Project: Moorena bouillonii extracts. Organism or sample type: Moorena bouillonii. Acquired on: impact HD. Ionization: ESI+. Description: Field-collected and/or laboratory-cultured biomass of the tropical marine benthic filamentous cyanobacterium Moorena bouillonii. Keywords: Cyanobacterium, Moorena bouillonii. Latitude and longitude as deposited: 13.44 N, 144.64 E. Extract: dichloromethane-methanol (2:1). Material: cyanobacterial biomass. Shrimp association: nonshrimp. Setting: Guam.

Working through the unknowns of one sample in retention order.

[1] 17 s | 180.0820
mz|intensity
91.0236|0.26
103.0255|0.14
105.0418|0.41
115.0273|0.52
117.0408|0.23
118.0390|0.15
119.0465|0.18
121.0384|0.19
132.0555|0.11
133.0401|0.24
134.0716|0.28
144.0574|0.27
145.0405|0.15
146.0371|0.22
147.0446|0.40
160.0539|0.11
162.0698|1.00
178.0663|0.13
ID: Unknown.

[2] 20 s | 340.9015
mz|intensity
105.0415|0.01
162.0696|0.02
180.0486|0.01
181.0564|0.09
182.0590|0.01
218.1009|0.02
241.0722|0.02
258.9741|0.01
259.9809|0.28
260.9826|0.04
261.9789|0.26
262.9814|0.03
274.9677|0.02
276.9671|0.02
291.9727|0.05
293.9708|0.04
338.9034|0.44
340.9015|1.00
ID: Reads as inorganic or metal-containing ion. Estimated probability 0.80.

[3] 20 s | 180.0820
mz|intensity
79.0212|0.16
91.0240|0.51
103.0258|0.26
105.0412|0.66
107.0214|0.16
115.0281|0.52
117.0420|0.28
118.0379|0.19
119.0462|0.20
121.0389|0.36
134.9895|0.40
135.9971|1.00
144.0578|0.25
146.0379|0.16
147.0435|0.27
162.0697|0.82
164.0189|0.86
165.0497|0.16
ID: Unassigned.

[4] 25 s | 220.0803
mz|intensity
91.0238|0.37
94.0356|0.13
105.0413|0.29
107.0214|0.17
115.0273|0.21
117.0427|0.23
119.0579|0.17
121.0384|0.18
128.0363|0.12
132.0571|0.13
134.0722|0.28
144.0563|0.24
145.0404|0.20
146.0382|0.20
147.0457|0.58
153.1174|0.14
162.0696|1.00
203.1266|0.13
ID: No confident match or formula.

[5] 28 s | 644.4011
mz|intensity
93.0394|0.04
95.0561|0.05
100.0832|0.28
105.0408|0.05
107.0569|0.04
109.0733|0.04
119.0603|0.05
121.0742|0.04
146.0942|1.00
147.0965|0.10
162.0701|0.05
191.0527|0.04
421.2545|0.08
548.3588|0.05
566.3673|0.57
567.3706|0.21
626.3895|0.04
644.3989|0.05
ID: Formula candidates: C32H55N5NaO7+ (score 0.08, explains 73%). Small ions: 119.0603 C7H7N2+.

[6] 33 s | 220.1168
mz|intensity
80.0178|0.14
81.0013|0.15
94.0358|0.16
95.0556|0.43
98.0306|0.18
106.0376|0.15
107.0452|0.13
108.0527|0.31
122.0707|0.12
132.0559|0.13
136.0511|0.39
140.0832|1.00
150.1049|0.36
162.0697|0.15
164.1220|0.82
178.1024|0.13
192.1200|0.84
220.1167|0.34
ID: Small ions: 122.0707 C6H8N3+.

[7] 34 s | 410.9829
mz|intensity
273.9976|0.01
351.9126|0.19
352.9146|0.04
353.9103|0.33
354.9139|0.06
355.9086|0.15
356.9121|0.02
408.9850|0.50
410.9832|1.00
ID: Reads as inorganic or metal-containing ion. Estimated probability 0.80.

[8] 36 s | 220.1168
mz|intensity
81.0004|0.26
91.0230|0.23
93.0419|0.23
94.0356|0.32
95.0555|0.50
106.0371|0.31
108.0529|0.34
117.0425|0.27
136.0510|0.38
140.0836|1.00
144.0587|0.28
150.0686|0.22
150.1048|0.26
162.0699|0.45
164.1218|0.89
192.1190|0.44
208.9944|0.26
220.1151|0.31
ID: Unknown.

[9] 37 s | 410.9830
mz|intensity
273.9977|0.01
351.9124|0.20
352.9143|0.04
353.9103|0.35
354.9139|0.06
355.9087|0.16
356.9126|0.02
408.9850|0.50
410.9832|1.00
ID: Reads as inorganic or metal-containing ion. Estimated probability 0.80.

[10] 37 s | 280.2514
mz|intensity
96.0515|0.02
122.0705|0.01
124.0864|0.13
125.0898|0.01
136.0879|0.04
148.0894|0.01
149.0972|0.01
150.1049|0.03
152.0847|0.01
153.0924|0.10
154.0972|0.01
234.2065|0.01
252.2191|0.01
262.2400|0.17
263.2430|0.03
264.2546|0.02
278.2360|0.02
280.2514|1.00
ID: Losses from the precursor: H2O to 262.2400.

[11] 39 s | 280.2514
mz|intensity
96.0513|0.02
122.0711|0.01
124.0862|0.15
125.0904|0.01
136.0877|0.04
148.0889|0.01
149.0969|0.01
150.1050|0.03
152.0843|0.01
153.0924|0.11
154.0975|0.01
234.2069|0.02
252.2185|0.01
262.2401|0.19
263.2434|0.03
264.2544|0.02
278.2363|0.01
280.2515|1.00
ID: Losses from the precursor: H2O to 262.2401.

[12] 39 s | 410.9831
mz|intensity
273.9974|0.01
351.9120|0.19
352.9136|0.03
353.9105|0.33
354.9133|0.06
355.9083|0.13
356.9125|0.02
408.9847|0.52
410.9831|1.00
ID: Reads as inorganic or metal-containing ion. Estimated probability 0.80.

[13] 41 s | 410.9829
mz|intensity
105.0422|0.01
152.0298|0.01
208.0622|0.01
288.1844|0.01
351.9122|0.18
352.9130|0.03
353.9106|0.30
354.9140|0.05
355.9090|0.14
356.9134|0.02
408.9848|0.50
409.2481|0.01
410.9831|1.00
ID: Reads as inorganic or metal-containing ion. Estimated probability 0.80.

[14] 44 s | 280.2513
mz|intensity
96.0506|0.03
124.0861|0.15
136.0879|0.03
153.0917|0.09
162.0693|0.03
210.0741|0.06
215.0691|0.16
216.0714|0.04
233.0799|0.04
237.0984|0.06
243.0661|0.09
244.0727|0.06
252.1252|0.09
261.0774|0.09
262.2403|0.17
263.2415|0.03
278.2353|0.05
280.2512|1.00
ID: Losses from the precursor: H2O to 262.2403.

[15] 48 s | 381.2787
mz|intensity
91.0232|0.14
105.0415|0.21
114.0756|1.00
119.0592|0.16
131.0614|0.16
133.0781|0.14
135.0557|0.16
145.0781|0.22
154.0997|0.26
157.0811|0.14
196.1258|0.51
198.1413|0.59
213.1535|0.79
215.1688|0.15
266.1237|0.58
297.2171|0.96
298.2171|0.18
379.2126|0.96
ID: Unknown.
